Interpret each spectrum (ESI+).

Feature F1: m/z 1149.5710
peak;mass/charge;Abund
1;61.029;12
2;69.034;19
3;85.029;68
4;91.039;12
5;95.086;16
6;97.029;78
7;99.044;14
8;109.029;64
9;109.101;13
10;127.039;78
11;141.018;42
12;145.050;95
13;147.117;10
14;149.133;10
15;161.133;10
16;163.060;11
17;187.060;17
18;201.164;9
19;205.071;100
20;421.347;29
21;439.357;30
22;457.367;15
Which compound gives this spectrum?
Assigned ions: 205.071 C8H13O6+, 145.050 C6H9O4+, 127.039 C6H7O3+, 109.029 C6H5O2+, 97.029 C5H5O2+, 85.029 C4H5O2+. Tentatively CC(=O)OC1CC(C)(C)CC2C3=CCC4C5(C)CCC(OC6OC(C(=O)O)C(O)C(OC7OCC(O)C(O)C7OC7OC(CO)C(O)C(O)C7O)C6OC6OC(CO)C(O)C(O)C6O)C(C)(C)C5CCC4(C)C3(C)CC(O)C12CO or a related isomer (C55H88O25, [M+H]+). Estimated probability 0.51. Observed at 3.2 min.

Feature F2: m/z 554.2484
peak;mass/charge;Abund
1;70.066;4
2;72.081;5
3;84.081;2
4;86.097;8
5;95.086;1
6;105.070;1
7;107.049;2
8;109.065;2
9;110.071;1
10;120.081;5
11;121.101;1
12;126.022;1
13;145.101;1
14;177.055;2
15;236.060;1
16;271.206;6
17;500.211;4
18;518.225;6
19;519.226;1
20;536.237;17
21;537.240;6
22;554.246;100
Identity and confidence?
Neutral losses: H2O to 536.237, 2 H2O to 518.225. Tentative formulas, best first: C23H40NO14+ 0.66. The first would be C23H39NO14 as [M+H]+. Under C23H40NO14+: peaks explained: 536.237 C23H38NO13+, 518.225 C23H36NO12+, 271.206 C19H27O+, 120.081 C8H10N+, 86.097 C5H12N+, 72.081 C4H10N+. Observed at 3.2 min.

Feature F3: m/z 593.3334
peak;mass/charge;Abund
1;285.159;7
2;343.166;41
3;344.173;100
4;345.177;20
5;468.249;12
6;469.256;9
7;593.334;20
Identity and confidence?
Likely formula C33H44N4O6 ([M+H]+, ion C33H45N4O6+). Likely class: Tetrapyrroles and derivatives. Estimated probability 0.74. Observed at 3.2 min.
Possible structures for C33H44N4O6 [M+H]+ (probability): CCC1=C(C)C(Cc2[nH]c(C=C3N=C(CC4NC(=O)C(C)C4CC)C(C)=C3CCC(=O)O)c(CCC(=O)O)c2C)NC1=O (in silico) (16%); none of these (84%)

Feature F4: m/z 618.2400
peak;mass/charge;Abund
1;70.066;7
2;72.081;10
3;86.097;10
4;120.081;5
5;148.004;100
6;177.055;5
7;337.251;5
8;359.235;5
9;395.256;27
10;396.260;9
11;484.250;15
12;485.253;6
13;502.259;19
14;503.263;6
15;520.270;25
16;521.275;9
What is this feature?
Assigned ions: 520.270 C26H43NNaO6S+, 86.097 C5H12N+, 72.081 C4H10N+, 70.066 C4H8N+. Tentatively 3-Sulfocholyltaurine, CC(CCC(=O)NCCS(=O)(=O)O)C1CCC2C3C(O)CC4CC(OS(=O)(=O)O)CCC4(C)C3CC(O)C12C or a related isomer (C26H45NO10S2, [M+Na]+). Estimated probability 0.51. Observed at 3.2 min.
Possible structures for C26H45NO10S2 [M+Na]+ (probability): 3-Sulfocholyltaurine, CC(CCC(=O)NCCS(=O)(=O)O)C1CCC2C3C(O)CC4CC(OS(=O)(=O)O)CCC4(C)C3CC(O)C12C (14%); CC(CCC(=O)NCCS(=O)(=O)O)C1CCC2C3C(OS(=O)(=O)O)CC4CC(O)CCC4(C)C3CC(O)C12C (9%); CC(CCC(=O)NCCS(=O)(=O)O)C1CCC2C3C(OS(=O)(=O)O)C(O)C4CC(O)CCC4(C)C3CCC12C (7%); none of these (70%)

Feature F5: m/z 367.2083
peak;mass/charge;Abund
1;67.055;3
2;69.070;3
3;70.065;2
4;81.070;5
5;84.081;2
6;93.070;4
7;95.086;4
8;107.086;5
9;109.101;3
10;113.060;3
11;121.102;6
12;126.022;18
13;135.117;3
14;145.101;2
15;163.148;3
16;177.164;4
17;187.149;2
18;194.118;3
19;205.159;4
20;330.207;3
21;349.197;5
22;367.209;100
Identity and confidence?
Neutral losses: H2O to 349.197. Low-mass fragments fit 163.148 C12H19+, 135.117 C10H15+, 121.102 C9H13+, 107.086 C8H11+, 95.086 C7H11+, 93.070 C7H9+, 81.070 C6H9+, 69.070 C5H9+. Observed at 3.2 min.

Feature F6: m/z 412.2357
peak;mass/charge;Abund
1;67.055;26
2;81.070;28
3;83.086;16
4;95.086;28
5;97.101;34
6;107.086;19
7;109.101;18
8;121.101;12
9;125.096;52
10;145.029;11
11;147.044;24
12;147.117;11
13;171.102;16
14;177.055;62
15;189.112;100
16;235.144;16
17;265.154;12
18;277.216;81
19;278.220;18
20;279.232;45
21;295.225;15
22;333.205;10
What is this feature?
Best ion formula, uncertain: C18H38NO7S+. A better scan would help confirm this. Estimated probability 0.71. Observed at 3.2 min.

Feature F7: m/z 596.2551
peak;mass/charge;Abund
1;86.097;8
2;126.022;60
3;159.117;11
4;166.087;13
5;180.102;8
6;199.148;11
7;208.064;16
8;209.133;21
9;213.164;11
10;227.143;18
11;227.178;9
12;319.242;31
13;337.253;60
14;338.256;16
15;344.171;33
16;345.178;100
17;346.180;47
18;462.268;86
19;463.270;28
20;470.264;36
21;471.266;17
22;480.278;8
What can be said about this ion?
Fragments: 337.253 C24H33O+, 319.242 C24H31+, 126.022 C2H8NO3S+. Best ion formula, uncertain: C26H46NO10S2+. Estimated probability 0.52. Observed at 3.2 min.
Possible structures for C26H45NO10S2 [M+H]+ (probability): 3-Sulfocholyltaurine, CC(CCC(=O)NCCS(=O)(=O)O)C1CCC2C3C(O)CC4CC(OS(=O)(=O)O)CCC4(C)C3CC(O)C12C (35%); none of these (65%)

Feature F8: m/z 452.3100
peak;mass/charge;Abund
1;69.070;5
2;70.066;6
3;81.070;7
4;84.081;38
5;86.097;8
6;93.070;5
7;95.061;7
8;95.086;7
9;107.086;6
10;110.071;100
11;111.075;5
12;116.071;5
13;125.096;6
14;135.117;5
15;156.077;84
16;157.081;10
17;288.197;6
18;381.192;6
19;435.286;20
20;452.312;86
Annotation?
Neutral losses: NH3 to 435.286. Likely formula C24H41N3O5 ([M+H]+, ion C24H42N3O5+). Estimated probability 0.76. Observed at 3.2 min.
Possible structures for C24H41N3O5 [M+H]+ (probability): O=C(O)CCCCCCCCCCCCCCCCC(=O)NC(Cc1cnc[nH]1)C(=O)O (in silico) (7%); O=C(CCCCCCCC1OC1CCCCCCCCO)NC(Cc1cnc[nH]1)C(=O)O (in silico) (5%); none of these (88%)

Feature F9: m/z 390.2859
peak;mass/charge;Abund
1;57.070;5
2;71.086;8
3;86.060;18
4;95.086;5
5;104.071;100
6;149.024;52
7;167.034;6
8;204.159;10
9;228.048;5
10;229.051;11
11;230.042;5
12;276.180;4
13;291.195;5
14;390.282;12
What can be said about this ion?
Best ion formula, uncertain: C20H40NO6+. The call may need more than this one scan. Estimated probability 0.52. Observed at 3.3 min.

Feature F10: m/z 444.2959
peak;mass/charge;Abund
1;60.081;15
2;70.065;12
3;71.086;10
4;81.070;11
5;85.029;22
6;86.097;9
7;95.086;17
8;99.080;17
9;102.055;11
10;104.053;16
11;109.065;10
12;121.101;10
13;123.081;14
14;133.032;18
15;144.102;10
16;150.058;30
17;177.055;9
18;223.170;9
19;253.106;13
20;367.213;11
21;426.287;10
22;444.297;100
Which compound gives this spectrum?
Neutral losses: H2O to 426.287. Likely formula C23H41NO7 ([M+H]+, ion C23H42NO7+). A better scan would help confirm this. Estimated probability 0.72. Observed at 3.3 min.

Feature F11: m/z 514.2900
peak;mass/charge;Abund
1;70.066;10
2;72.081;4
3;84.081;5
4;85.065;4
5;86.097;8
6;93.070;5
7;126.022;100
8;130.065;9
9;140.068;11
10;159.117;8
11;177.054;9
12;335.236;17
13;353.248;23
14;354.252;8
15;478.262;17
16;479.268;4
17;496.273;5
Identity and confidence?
Low-mass fragments fit 159.117 C12H15+, 130.065 C9H8N+, 86.097 C5H12N+, 70.066 C4H8N+. Observed at 3.3 min.

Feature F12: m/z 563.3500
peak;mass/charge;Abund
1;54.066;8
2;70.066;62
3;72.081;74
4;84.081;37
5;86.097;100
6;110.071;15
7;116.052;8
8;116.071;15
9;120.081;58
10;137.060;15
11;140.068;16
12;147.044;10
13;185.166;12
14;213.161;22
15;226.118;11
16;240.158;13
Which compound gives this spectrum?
Low-mass fragments fit 120.081 C8H10N+, 116.071 C5H10NO2+, 86.097 C5H12N+, 84.081 C5H10N+, 72.081 C4H10N+, 70.066 C4H8N+. Often a marker: 120.081 (phenylalanine immonium), 86.097 (leucine or isoleucine immonium), 84.081 (lysine or pipecolate immonium); isomers are possible. Observed at 3.3 min.

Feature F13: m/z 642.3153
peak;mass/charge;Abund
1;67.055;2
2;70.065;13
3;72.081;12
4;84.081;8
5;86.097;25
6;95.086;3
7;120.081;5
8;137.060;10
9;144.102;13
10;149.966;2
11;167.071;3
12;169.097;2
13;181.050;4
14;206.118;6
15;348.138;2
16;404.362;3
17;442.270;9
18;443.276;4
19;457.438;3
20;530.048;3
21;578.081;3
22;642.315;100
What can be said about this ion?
Low-mass fragments fit 120.081 C8H10N+, 95.086 C7H11+, 86.097 C5H12N+, 84.081 C5H10N+, 72.081 C4H10N+, 70.065 C4H8N+, 67.055 C5H7+. Often a marker: 120.081 (phenylalanine immonium), 86.097 (leucine or isoleucine immonium), 84.081 (lysine or pipecolate immonium); isomers are possible. Tentative formulas, best first: C31H48NO13+ 0.09. Observed at 3.3 min.

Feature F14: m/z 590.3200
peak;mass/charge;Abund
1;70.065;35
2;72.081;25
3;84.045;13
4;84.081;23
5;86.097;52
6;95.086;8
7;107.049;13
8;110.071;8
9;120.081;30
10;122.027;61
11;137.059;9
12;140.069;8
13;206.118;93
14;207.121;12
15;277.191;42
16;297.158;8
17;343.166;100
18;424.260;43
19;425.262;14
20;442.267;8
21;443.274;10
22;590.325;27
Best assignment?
Low-mass fragments fit 120.081 C8H10N+, 95.086 C7H11+, 86.097 C5H12N+, 84.081 C5H10N+, 84.045 C4H6NO+, 72.081 C4H10N+, 70.065 C4H8N+. Often a marker: 120.081 (phenylalanine immonium), 86.097 (leucine or isoleucine immonium), 84.081 (lysine or pipecolate immonium); isomers are possible. Observed at 3.3 min.

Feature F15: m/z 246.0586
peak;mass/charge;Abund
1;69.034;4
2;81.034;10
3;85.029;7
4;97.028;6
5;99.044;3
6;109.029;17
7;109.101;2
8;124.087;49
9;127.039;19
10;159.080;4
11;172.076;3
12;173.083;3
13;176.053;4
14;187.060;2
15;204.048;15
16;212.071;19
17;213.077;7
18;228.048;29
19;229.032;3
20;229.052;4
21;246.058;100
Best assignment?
Neutral losses: H2O to 228.048, H2S to 212.071, C2H2O to 204.048. Main product ions: 228.048 C13H10NOS+, 212.071 C13H10NO2+, 204.048 C11H10NOS+, 109.029 C6H5O2+. Likely formula C13H11NO2S ([M+H]+, ion C13H12NO2S+). Estimated probability 0.79. Observed at 3.3 min.

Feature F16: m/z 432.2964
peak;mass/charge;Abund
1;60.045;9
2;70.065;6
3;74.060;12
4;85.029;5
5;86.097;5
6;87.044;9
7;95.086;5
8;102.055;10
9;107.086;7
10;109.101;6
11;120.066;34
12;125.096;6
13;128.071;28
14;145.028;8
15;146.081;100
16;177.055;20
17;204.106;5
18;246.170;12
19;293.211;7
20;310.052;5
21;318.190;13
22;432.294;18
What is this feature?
Low-mass fragments fit 146.081 C6H12NO3+, 120.066 C4H10NO3+, 109.101 C8H13+, 107.086 C8H11+, 102.055 C4H8NO2+, 87.044 C4H7O2+, 74.060 C3H8NO+, 60.045 C2H6NO+. Tentative formulas, best first: C22H42NO7+ 0.44. Observed at 3.3 min.

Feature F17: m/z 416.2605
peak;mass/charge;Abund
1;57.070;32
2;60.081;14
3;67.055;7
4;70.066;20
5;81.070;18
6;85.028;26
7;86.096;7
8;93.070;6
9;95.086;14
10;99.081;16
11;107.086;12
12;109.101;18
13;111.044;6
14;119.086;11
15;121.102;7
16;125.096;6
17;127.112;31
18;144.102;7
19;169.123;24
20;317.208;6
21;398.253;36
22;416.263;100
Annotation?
Tentative formulas, best first: C25H38NO2S+ 0.59. Under C25H38NO2S+: peaks explained: 398.253 C25H36NOS+, 57.070 C4H9+. Observed at 3.3 min.

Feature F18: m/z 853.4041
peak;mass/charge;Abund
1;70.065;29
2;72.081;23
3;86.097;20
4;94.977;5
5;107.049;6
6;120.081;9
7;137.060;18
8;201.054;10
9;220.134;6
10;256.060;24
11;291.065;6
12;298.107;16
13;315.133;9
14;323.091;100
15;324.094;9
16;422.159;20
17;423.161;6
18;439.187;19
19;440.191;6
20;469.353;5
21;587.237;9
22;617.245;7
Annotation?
Low-mass fragments fit 120.081 C8H10N+, 86.097 C5H12N+, 72.081 C4H10N+, 70.065 C4H8N+. Often a marker: 86.097 (leucine or isoleucine immonium), 70.065 (proline immonium); isomers are possible. Observed at 3.3 min.

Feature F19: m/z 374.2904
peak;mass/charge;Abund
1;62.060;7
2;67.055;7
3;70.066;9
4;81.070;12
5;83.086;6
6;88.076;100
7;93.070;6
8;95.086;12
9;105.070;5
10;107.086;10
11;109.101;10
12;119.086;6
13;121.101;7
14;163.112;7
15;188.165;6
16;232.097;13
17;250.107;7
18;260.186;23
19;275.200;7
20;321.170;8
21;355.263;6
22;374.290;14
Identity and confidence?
Best ion formula, uncertain: C20H40NO5+. A better scan would help confirm this. Estimated probability 0.74. Observed at 3.3 min.

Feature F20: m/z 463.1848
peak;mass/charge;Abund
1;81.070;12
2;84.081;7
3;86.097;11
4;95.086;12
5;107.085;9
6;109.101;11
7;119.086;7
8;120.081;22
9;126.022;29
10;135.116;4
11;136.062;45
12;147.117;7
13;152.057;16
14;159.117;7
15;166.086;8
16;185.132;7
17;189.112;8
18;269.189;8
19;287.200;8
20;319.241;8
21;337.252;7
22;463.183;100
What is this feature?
Tentatively Diferuloyl putrescine, COc1cc(C=CC(=O)NCCCCNC(=O)C=Cc2ccc(O)c(OC)c2)ccc1O or a related isomer (C24H28N2O6, [M+Na]+). This ion alone may not settle the call. Estimated probability 0.52. Observed at 3.3 min.

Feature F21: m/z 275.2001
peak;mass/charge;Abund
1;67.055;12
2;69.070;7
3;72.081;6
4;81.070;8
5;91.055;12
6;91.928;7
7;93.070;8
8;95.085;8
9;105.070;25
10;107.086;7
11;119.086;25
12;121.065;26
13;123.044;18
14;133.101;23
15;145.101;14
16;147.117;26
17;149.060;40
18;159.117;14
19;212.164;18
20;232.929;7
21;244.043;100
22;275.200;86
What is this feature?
Fragment formulas: 149.060 C9H9O2+, 121.065 C8H9O+. Composition C18H27O2+; not identified further. Estimated probability 1.00. Observed at 3.3 min.

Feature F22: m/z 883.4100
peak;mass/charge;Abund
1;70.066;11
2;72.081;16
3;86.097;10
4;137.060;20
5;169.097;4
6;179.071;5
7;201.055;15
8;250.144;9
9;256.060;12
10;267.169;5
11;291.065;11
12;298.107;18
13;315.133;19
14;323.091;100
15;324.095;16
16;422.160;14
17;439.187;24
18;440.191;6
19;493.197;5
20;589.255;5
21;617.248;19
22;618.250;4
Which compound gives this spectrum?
Low-mass fragments fit 86.097 C5H12N+, 72.081 C4H10N+, 70.066 C4H8N+. Observed at 3.4 min.

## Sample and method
Source: Mus musculus
Mass spectrometer: Q Exactive
Preparation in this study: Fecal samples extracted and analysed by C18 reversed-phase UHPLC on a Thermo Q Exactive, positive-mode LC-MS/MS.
Treatment: sleep disruption
Material: feces
Time: day 2 of sleep disruption
Latitude and longitude as deposited: 42.06 N, 87.67 W
Strain: C57BL/6N
Method: C18 RP UHPLC, Q Exactive, positive mode
Medium: regular chow diet
Data set: ONR MouseStudy
Tags: Sleep Disruption
Accession: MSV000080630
